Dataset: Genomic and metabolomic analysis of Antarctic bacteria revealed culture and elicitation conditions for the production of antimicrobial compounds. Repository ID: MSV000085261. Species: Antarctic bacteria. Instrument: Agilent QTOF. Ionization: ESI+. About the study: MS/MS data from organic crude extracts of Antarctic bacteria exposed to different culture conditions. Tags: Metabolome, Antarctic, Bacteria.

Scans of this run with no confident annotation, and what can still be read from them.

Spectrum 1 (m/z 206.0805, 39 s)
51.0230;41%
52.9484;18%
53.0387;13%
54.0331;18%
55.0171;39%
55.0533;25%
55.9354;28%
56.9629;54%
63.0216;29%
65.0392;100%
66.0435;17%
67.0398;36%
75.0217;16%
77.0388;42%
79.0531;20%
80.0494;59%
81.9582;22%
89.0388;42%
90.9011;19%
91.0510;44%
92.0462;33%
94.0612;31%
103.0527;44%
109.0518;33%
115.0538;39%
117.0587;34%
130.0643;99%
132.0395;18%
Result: Ion C11H12NO3+, likely [M+H]+ of C11H11NO3; structure open. Estimated probability 0.85.
Annotated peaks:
51.0230 = C4H3+
53.0387 = C4H5+
54.0331 = C3H4N+
55.0171 = C3H3O+
55.0533 = C4H7+
63.0216 = C5H3+
65.0392 = C5H5+
77.0388 = C6H5+
79.0531 = C6H7+
80.0494 = C5H6N+
89.0388 = C7H5+
103.0527 = C8H7+
115.0538 = C9H7+
130.0643 = C9H8N+

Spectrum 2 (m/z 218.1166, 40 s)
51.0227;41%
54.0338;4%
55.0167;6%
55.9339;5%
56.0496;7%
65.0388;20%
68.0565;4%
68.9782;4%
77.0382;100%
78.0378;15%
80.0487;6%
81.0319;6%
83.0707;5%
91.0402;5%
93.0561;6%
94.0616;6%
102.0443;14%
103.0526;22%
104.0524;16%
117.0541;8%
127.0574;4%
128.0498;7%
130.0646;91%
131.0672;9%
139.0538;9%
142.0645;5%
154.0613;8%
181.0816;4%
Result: Ion C13H16NO2+, likely [M+H]+ of C13H15NO2; structure open. Estimated probability 0.73.
Annotated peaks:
51.0227 = C4H3+
55.0167 = C3H3O+
56.0496 = C3H6N+
65.0388 = C5H5+
77.0382 = C6H5+
80.0487 = C5H6N+
81.0319 = C5H5O+
103.0526 = C8H7+
128.0498 = C9H6N+
130.0646 = C9H8N+
139.0538 = C11H7+
142.0645 = C10H8N+

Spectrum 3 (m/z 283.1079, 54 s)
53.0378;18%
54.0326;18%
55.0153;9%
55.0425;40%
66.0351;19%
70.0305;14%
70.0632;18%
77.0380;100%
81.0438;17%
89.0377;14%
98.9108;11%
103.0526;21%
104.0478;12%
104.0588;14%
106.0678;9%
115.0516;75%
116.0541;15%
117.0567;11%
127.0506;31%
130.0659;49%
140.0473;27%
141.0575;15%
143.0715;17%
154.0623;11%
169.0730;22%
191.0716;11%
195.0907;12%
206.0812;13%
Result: Best ion formula, uncertain: C16H15N2O3+. A better scan would help confirm this. Estimated probability 0.74.
Annotated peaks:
53.0378 = C4H5+
54.0326 = C3H4N+
66.0351 = C4H4N+
70.0632 = C4H8N+
77.0380 = C6H5+
81.0438 = C4H5N2+
89.0377 = C7H5+
103.0526 = C8H7+
104.0478 = C7H6N+
127.0506 = C5H7N2O2+
130.0659 = C9H8N+
195.0907 = C13H11N2+
206.0812 = C11H12NO3+

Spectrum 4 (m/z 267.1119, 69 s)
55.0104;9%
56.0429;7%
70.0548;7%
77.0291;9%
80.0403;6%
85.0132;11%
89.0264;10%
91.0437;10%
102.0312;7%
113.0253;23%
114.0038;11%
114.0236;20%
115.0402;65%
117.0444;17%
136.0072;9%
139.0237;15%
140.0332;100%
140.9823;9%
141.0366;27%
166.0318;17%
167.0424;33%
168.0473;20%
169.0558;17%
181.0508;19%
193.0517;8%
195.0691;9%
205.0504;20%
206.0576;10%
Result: [M+Na]+ of C14H16N2O2; a weak lead is cyclo(L-Phe-D-Pro), O=C1NC(Cc2ccccc2)C(=O)N2CCCC12 or something close to it. This ion alone may not settle the call. Estimated probability 0.57.
Annotated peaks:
102.0312 = C5H5NNa+
206.0576 = C12H9NNaO+

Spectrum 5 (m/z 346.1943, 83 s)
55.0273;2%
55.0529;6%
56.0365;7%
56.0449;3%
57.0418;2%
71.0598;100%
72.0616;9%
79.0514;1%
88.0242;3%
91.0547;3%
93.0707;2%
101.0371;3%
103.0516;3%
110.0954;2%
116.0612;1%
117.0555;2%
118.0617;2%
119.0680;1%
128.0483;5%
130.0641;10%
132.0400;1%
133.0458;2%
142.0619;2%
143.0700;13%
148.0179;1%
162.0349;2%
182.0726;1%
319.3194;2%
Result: Fragments with one fitting formula: 71.0598 C3H7N2+, 55.0529 C4H7+.

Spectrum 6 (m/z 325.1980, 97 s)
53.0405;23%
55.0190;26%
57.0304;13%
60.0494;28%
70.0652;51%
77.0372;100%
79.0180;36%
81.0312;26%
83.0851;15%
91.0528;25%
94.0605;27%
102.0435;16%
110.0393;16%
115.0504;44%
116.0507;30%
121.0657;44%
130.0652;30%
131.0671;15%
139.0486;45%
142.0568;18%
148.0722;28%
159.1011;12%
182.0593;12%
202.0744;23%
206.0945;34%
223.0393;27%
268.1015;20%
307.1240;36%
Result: Fragments with one fitting formula: 130.0652 C9H8N+, 83.0851 C6H11+, 79.0180 C5H3O+, 70.0652 C4H8N+, 55.0190 C3H3O+.

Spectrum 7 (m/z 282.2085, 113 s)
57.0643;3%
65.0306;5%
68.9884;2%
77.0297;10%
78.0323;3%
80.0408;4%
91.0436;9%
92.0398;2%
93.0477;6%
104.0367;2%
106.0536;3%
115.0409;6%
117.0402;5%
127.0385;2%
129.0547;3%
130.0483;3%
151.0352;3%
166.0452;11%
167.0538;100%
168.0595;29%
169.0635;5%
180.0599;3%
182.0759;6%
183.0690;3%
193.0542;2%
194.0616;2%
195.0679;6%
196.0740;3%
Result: Reads as siloxane background ion. Estimated probability 0.95.

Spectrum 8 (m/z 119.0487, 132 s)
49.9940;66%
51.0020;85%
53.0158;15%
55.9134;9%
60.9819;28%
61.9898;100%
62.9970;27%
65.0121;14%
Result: Best ion formula, uncertain: C8H7O+. Some main peaks are unassigned, so the spectrum may be mixed.

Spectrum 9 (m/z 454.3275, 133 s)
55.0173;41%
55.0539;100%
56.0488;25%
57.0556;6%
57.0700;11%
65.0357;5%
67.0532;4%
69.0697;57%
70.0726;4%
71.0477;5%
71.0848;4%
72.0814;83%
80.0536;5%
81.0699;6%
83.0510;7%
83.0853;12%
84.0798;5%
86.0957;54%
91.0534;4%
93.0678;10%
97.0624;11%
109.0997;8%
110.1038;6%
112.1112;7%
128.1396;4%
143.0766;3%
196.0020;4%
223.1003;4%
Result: Fragments with one fitting formula: 112.1112 C7H14N+, 86.0957 C5H12N+, 83.0853 C6H11+, 81.0699 C6H9+, 72.0814 C4H10N+, 69.0697 C5H9+, 57.0700 C4H9+, 56.0488 C3H6N+, 55.0539 C4H7+, 55.0173 C3H3O+.

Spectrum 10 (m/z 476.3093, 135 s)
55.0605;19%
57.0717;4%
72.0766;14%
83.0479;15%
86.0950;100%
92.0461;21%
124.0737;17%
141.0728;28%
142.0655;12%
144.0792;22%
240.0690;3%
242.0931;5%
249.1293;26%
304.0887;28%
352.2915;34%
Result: Best ion formula, uncertain: C24H47NO6P+. A better scan would help confirm this. Estimated probability 0.72.
Annotated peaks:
83.0479 = C5H7O+
242.0931 = C11H17NO3P+

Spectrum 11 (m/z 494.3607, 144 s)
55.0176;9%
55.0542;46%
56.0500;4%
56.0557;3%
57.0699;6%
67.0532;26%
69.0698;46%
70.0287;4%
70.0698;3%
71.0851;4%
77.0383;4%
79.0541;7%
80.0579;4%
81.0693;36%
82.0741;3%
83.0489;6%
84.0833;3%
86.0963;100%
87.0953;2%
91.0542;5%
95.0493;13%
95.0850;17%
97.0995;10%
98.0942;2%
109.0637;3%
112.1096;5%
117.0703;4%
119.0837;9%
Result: Fragments with one fitting formula: 97.0995 C7H13+, 86.0963 C5H12N+, 79.0541 C6H7+, 69.0698 C5H9+, 57.0699 C4H9+, 55.0542 C4H7+, 55.0176 C3H3O+. Tentative formulas, best first: C32H48NO3+ 0.44; C25H53NO6P+ 0.11.

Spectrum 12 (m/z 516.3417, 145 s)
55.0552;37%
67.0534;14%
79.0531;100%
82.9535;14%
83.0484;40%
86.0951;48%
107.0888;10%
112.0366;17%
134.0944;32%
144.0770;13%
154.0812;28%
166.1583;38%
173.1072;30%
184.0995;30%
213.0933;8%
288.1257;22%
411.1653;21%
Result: Fragments with one fitting formula: 86.0951 C5H12N+, 55.0552 C4H7+.

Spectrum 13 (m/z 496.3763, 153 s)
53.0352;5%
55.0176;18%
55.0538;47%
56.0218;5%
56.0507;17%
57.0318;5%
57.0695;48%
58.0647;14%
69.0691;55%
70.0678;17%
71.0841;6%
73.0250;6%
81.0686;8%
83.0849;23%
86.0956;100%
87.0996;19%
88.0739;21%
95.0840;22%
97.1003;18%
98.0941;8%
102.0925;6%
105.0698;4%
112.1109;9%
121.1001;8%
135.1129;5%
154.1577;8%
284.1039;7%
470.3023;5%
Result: Tentative formulas, best first: C32H50NO3+ 0.58; C25H55NO6P+ 0.09. Assuming C32H50NO3+: fragment formulas: 154.1577 C10H20N+, 121.1001 C9H13+, 112.1109 C7H14N+, 105.0698 C8H9+, 102.0925 C5H12NO+, 97.1003 C7H13+, 95.0840 C7H11+, 88.0739 C4H10NO+, 86.0956 C5H12N+, 83.0849 C6H11+, 81.0686 C6H9+, 71.0841 C5H11+, 69.0691 C5H9+, 58.0647 C3H8N+, 57.0695 C4H9+, 57.0318 C3H5O+, 56.0507 C3H6N+, 55.0538 C4H7+, 55.0176 C3H3O+.

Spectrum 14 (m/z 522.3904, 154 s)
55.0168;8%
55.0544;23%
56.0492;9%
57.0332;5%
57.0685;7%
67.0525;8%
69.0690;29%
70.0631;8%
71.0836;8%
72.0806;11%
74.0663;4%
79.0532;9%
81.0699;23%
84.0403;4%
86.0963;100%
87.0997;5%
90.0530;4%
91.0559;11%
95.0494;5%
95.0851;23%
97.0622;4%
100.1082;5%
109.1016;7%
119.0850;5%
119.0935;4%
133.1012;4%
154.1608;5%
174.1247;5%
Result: Fragments with one fitting formula: 109.1016 C8H13+, 86.0963 C5H12N+, 81.0699 C6H9+, 72.0806 C4H10N+, 69.0690 C5H9+, 57.0685 C4H9+, 57.0332 C3H5O+, 56.0492 C3H6N+, 55.0544 C4H7+, 55.0168 C3H3O+. Tentative formulas, best first: C27H57NO6P+ 0.39; C34H52NO3+ 0.20.

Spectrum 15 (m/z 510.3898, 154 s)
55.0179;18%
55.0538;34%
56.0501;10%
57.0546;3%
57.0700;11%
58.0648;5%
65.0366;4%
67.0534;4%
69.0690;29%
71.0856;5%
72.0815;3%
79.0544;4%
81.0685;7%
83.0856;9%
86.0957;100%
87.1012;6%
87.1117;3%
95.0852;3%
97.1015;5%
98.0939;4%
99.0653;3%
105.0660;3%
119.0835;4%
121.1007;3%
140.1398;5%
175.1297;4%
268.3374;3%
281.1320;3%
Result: Fragments with one fitting formula: 86.0957 C5H12N+, 83.0856 C6H11+, 69.0690 C5H9+, 58.0648 C3H8N+, 57.0700 C4H9+, 56.0501 C3H6N+, 55.0538 C4H7+, 55.0179 C3H3O+. Tentative formulas, best first: C26H57NO6P+ 0.44; C33H52NO3+ 0.27.

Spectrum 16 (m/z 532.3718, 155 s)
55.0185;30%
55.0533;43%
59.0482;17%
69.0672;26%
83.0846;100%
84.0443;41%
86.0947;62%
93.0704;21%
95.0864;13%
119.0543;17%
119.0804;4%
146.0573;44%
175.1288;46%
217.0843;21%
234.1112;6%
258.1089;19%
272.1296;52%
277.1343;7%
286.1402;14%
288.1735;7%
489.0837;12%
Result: Fragments with one fitting formula: 95.0864 C7H11+, 93.0704 C7H9+, 86.0947 C5H12N+, 84.0443 C4H6NO+, 83.0846 C6H11+, 59.0482 C3H7O+, 55.0533 C4H7+, 55.0185 C3H3O+. Tentative formulas, best first: C30H50N3O5+ 0.15.

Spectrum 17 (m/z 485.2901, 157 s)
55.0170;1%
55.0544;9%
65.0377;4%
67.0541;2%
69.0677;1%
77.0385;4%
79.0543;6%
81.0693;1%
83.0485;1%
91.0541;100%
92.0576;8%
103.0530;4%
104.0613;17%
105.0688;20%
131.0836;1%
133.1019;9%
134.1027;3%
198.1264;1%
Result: Likely CCCc1ccc(C2OC(C(O)CO)C3OC(c4ccc(CCC)cc4)OC(CCC)C3O2)cc1 (C29H40O6, [M+H]+). Estimated probability 0.76.
Annotated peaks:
55.0544 = C4H7+
77.0385 = C6H5+ phenyl
79.0543 = C6H7+
91.0541 = C7H7+ benzyl/tropylium
103.0530 = C8H7+
105.0688 = C8H9+
133.1019 = C10H13+
Structure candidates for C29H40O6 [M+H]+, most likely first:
76% CCCc1ccc(C2OC(C(O)CO)C3OC(c4ccc(CCC)cc4)OC(CCC)C3O2)cc1
24% something else
